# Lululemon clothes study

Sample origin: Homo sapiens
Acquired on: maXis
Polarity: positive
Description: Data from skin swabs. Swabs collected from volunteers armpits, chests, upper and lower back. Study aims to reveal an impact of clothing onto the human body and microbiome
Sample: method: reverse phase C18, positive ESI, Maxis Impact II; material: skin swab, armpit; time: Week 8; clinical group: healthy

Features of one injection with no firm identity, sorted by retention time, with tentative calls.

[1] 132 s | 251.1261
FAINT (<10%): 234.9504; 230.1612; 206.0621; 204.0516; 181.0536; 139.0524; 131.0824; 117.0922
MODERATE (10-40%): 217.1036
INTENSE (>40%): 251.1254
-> Ion formula probably C12H20NaO4+. This scan alone may not settle the call.

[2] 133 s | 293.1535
MODERATE (10-40%): 283.0870; 251.0763; 214.0892 [C10H16NO2S+ (loss of C2H9NO2)]; 181.0405; 180.0497; 116.0124; 97.1009 [C7H13+]
INTENSE (>40%): 293.1548 [C12H25N2O4S+ precursor]; 179.0485 [C5H11N2O3S+]; 162.0215 [C5H8NO3S+]
-> Ion formula probably C12H25N2O4S+. (p = 0.65).
Candidates for C12H24N2O4S [M+H]+, with the chance of each: S-(1-hydroxy-3-methylhexan-3-yl)-cysteinylglycine, CCCC(C)(CCO)SCC(N)C(=O)NCC(=O)O: 44%; CCCC(SCC(N)C(=O)NCC(=O)O)C(C)CO: 6%; CCCC(C)(CCO)NC(CS)C(=O)NCC(=O)O: 6%; none of these: 44%

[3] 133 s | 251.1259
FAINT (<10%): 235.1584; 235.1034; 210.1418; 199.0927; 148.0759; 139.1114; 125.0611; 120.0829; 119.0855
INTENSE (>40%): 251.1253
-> Ion formula probably C12H20NaO4+. This scan alone may not settle the call.

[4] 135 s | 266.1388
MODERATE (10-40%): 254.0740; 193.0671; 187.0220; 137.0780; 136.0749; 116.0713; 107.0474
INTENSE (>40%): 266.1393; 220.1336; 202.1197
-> Ion formula probably C14H20NO4+.

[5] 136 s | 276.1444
MODERATE (10-40%): 259.1383; 257.1503; 240.1200; 212.1308; 143.1094; 111.0811 [C7H11O+]; 102.0554 [C4H8NO2+]
INTENSE (>40%): 258.1334 [C12H20NO5+ (loss of H2O)]; 148.0603 [C5H10NO4+]; 130.0484 [C5H8NO3+]
-> Ion C12H22NO6+, likely [M+H]+ of C12H21NO6; structure open. Class: Carboxylic acids and derivatives. This scan alone may not settle the call. (p = 0.93).
Candidates for C12H21NO6 [M+H]+, with the chance of each: CCCC(O)CCC(=O)NC(CCC(=O)O)C(=O)O (in silico): 7%; 2-(3-hydroxyheptanoylamino)pentanedioic acid, CCCCC(O)CC(=O)NC(CCC(=O)O)C(=O)O (in silico): 7%; none of these: 86%

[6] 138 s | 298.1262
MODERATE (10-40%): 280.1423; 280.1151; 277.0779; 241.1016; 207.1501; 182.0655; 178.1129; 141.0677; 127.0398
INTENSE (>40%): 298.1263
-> The ion is C12H21NNaO6+. Another ion of the same compound would help confirm this.

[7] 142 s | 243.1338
FAINT (<10%): 225.1540; 207.1391; 147.1201; 99.0432 [C5H7O2+]
MODERATE (10-40%): 225.1214 [C11H17N2O3+ (loss of H2O)]; 132.1010 [C6H14NO2+]; 86.0957 [C5H12N+]; 84.0437 [C4H6NO+]
INTENSE (>40%): 243.1327 [C11H19N2O4+ precursor]; 197.1281 [C10H17N2O2+ (loss of CH2O2)]
-> Ion C11H19N2O4+, likely [M+H]+ of C11H18N2O4; structure open. (p = 0.84).
Candidates for C11H18N2O4 [M+H]+, with the chance of each: Pyroglutamylleucine, CC(C)CC(NC(=O)C1CCC(=O)N1)C(=O)O: 38%; PyroglutamylIsoleucine, CCC(C)C(NC(=O)C1CCC(=O)N1)C(=O)O: 6%; none of these: 56%

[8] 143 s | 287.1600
MODERATE (10-40%): 269.1520 [C13H21N2O4+ (loss of H2O)]; 158.1180 [C8H16NO2+]; 141.0927 [C8H13O2+]; 140.1066 [C8H14NO+]; 129.0656 [C5H9N2O2+]; 101.0732
INTENSE (>40%): 287.1609 [C13H23N2O5+ precursor]; 252.1236 [C13H18NO4+ (loss of H2O + NH3)]; 147.0772 [C5H11N2O3+]; 130.0514 [C5H8NO3+]
-> Ion C13H23N2O5+, likely [M+H]+ of C13H22N2O5; structure open. (p = 0.84)

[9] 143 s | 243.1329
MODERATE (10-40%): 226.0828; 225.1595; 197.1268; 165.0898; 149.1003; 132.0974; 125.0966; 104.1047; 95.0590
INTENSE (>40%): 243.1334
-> The ion is C11H19N2O4+. This scan alone may not settle the call.

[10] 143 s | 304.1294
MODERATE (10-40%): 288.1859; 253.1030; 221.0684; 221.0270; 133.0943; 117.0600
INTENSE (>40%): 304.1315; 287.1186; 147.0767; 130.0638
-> The ion is C15H18N3O4+. This scan alone may not settle the call.

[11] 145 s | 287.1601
MODERATE (10-40%): 252.1272; 251.1803; 167.0736; 141.0907 [C8H13O2+]
INTENSE (>40%): 287.1610 [C13H23N2O5+ precursor]; 269.1460; 183.1010 [C10H15O3+]; 147.0750 [C5H11N2O3+]; 130.0506 [C5H8NO3+]; 95.0842 [C7H11+]
-> Ion C13H23N2O5+, likely [M+H]+ of C13H22N2O5; structure open. This scan alone may not settle the call. (p = 0.75)

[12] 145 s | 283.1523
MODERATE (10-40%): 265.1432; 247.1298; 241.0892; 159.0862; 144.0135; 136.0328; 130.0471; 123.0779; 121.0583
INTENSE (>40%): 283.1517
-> Ion formula probably C15H23O5+. This scan alone may not settle the call.

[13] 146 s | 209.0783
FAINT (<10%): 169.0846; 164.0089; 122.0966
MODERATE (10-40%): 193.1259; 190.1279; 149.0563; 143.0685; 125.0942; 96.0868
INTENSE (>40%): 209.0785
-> Ion formula probably C9H14NaO4+. This scan alone may not settle the call.

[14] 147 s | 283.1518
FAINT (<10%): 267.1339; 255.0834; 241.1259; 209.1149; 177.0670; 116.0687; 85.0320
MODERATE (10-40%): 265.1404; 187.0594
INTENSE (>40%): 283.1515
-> Ion formula probably C15H23O5+. This scan alone may not settle the call.

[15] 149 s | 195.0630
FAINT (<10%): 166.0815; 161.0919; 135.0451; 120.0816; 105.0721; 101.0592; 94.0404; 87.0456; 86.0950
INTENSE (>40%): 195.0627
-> Fragments with one fitting formula: 87.0456 C4H7O2+.

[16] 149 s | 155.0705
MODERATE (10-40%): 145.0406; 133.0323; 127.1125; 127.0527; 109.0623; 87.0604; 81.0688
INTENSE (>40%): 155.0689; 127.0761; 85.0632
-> Ion C8H11O3+, likely [M+H]+ of C8H10O3; structure open.

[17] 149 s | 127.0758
MODERATE (10-40%): 111.0859; 109.0727; 83.1040; 81.0724
INTENSE (>40%): 127.0752 [C7H11O2+ precursor]; 85.0644 [C5H9O+ (loss of C2H2O)]
-> Ion C7H11O2+, likely [M+H]+ of C7H10O2; structure open. (p = 0.86).
Candidates for C7H10O2 [M+H]+, with the chance of each: CC1CC(C)C(=O)C1=O: 22%; 2,4-dimethylidene-1,3-dioxepane, C=C1CCCOC(=C)O1: 10%; penta-1,2-dienyl acetate, CCC=C=COC(C)=O: 10%; none of these: 58%

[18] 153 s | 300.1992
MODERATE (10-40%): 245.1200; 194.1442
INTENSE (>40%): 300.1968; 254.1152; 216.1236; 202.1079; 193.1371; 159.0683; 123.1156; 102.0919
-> Unassigned.

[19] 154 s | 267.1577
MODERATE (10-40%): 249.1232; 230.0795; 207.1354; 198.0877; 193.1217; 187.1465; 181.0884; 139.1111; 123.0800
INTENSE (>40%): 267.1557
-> Precursor loses C2H4O2 to 207.1354.

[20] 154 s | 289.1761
MODERATE (10-40%): 254.1368 [C13H20NO4+ (loss of H2O + NH3)]; 244.1837; 147.0763 [C5H11N2O3+]; 129.0641 [C5H9N2O2+]; 113.0598 [C6H9O2+]
INTENSE (>40%): 289.1729 [C13H25N2O5+ precursor]; 272.1684; 271.1658 [C13H23N2O4+ (loss of H2O)]; 130.0504 [C5H8NO3+]; 125.0975 [C8H13O+]
-> Ion formula probably C13H25N2O5+. (p = 0.58).
Candidates for C13H24N2O5 [M+H]+, with the chance of each: CCCCC(C)(O)CC(=O)NC(CCC(N)=O)C(=O)O: 7%; 5-amino-2-(3-hydroxyoctanoylamino)-5-oxopentanoic acid, CCCCCC(O)CC(=O)NC(CCC(N)=O)C(=O)O (in silico): 5%; NC(=O)CCC(NC(=O)CCCCCCCO)C(=O)O (in silico): 3%; none of these: 85%

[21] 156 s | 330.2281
FAINT (<10%): 269.1348; 240.0415; 200.1039; 184.1676 [C11H22NO+]; 176.1010; 167.0603; 149.0594 [C9H9O2+]; 123.1178 [C9H15+]
MODERATE (10-40%): 102.0914 [C5H12NO+]
INTENSE (>40%): 330.2267 [C17H32NO5+ precursor]
-> Ion C17H32NO5+, likely [M+H]+ of C17H31NO5; structure open. Class: Fatty Acyls. This scan alone may not settle the call. (p = 0.82).
Candidates for C17H31NO5 [M+H]+, with the chance of each: CCOC(=O)CCC(=O)OC1CC(C)(C)N(CCO)C(C)(C)C1 (in silico): 16%; CCOC(=O)CCC(=O)OC(C)N1C(C)(C)CC(O)CC1(C)C: 3%; none of these: 81%

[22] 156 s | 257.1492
FAINT (<10%): 235.0875; 193.1409
MODERATE (10-40%): 240.1247 [C12H18NO4+ (loss of NH3)]; 239.1358; 211.1517; 147.0761 [C5H11N2O3+]; 130.0489 [C5H8NO3+]; 129.0661 [C5H9N2O2+]
INTENSE (>40%): 257.1491 [C12H21N2O4+ precursor]; 111.0808 [C7H11O+]
-> Ion C12H21N2O4+, likely [M+H]+ of C12H20N2O4; structure open. (p = 0.76).
Candidates for C12H20N2O4 [M+H]+, with the chance of each: N(2)-[(2E)-3-methylhex-2-enoyl]-glutamine, CCCC(C)=CC(=O)NC(CCC(N)=O)C(=O)O: 6%; 5-amino-2-(hept-2-enoylamino)-5-oxopentanoic acid, CCCCC=CC(=O)NC(CCC(N)=O)C(=O)O (in silico): 3%; 5-amino-2-(3-methylidenehexanoylamino)-5-oxopentanoic acid, C=C(CCC)CC(=O)NC(CCC(N)=O)C(=O)O: 3%; none of these: 88%

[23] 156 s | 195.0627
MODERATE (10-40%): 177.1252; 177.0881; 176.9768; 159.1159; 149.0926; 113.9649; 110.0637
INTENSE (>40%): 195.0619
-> The ion is C8H12NaO4+. Another ion of the same compound would help confirm this.

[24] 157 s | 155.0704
MODERATE (10-40%): 137.0634; 136.9632; 128.0786; 86.0986; 82.0380; 81.0704 [C6H9+ (loss of C2H2O3)]
INTENSE (>40%): 155.0708 [C8H11O3+ precursor]; 127.0750 [C7H11O2+ (loss of CO)]; 109.0629; 85.0647 [C5H9O+ (loss of C3H2O2)]
-> The ion is C8H11O3+. This scan alone may not settle the call. (p = 0.98)

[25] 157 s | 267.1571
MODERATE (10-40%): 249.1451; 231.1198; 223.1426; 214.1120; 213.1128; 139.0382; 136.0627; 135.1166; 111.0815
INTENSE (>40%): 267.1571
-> Ion formula probably C15H23O4+. This scan alone may not settle the call.

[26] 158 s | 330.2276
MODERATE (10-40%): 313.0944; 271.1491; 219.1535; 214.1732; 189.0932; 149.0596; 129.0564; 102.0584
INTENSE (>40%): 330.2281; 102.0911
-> The ion is C17H32NO5+. This scan alone may not settle the call. Some main peaks are unassigned, so the spectrum may be mixed.

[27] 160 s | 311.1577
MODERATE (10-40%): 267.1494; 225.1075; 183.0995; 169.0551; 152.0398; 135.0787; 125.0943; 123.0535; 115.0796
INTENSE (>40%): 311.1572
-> The ion is C13H24N2NaO5+. Another ion of the same compound would help confirm this.

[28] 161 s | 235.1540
MODERATE (10-40%): 218.1431; 205.0970; 145.0428; 144.1042; 107.0849 [C8H11+]; 98.1100
INTENSE (>40%): 217.1447 [C11H21O4+ (loss of H2O)]; 143.1065 [C8H15O2+ (loss of C3H8O3)]; 125.0947 [C8H13O+]; 97.1006 [C7H13+]
-> Tentatively the lipid MG 8:0;O (C11H22O5, [M+H]+). (p = 0.74)

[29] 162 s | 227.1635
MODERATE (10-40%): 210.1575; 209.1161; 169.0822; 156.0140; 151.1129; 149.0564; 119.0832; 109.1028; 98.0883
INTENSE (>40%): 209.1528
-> Ion formula probably C13H23O3+.

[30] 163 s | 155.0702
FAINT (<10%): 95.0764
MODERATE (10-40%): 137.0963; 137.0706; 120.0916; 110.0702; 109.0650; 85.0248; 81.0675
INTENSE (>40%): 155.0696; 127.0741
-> Ion C8H11O3+, likely [M+H]+ of C8H10O3; structure open.

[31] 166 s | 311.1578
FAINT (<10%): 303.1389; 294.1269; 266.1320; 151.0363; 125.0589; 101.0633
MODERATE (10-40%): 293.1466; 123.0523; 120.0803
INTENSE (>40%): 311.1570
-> The ion is C13H24N2NaO5+. Another ion of the same compound would help confirm this.

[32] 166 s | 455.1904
FAINT (<10%): 437.3029; 257.1941; 257.1427; 241.0918 [C8H17O8+]; 239.1251; 177.0993; 139.0480; 107.0864 [C8H11+]
MODERATE (10-40%): 240.0929
INTENSE (>40%): 239.0903
-> [2M+Na]+ of C10H16O5, probably Lactone G (AA-DEG), O=C1CCCCC(=O)OCCOCCO1. Another ion of the same compound would help confirm this. (p = 0.85)

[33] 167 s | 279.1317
FAINT (<10%): 262.1068 [C12H17NNaO4+ (loss of NH3)]; 170.0522; 170.0419 [C5H9NNaO4+]; 152.0335; 151.0479 [C5H8N2NaO2+]; 124.0380; 123.0531 [C4H8N2NaO+]; 111.0777 [C5H12NaO+]
MODERATE (10-40%): 169.0583 [C5H10N2NaO3+]
INTENSE (>40%): 279.1320 [C12H20N2NaO4+ precursor]
-> Ion C12H20N2NaO4+, likely [M+Na]+ of C12H20N2O4; structure open. Class: Carboxylic acids and derivatives. (p = 0.80)

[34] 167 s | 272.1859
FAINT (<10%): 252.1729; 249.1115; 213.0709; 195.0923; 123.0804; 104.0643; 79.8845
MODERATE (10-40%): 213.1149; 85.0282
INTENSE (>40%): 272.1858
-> Ion formula probably C14H26NO4+. This scan alone may not settle the call.
